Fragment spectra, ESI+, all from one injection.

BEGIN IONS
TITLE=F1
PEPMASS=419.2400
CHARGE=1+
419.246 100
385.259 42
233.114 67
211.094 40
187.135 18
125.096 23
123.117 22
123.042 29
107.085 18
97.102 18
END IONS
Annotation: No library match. No confident formula. Small ions: 123.117 C9H15+, 107.085 C8H11+, 97.102 C7H13+. RT = 250 s

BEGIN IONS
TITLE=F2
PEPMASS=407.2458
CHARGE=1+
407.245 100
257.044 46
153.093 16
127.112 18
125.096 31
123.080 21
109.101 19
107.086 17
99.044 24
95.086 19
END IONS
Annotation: Tentative composition C23H35O6+. This ion alone may not settle the call. RT = 249 s.
Peak assignments: 95.086 = C7H11+; 99.044 = C5H7O2+; 107.086 = C8H11+; 109.101 = C8H13+; 127.112 = C8H15O+; 407.245 = precursor

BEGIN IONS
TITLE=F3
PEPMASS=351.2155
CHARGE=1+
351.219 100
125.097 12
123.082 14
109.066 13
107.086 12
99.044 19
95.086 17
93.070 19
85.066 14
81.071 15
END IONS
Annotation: Composition C20H31O5+; not identified further. This scan alone may not settle the call. RT = 250 s.
Peak assignments: 81.071 = C6H9+; 85.066 = C5H9O+; 93.070 = C7H9+; 95.086 = C7H11+; 99.044 = C5H7O2+; 107.086 = C8H11+; 109.066 = C7H9O+; 351.219 = precursor

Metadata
Species: Homo sapiens
MS platform: Q Exactive
Study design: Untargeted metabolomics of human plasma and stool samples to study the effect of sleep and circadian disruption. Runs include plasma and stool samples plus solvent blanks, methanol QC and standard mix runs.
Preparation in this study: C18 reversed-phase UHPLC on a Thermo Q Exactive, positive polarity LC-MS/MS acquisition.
Material: feces
Method: C18 RP-UHPLC, positive mode, Q Exactive
Study: ONR HumanStudy
Tags: Sleep
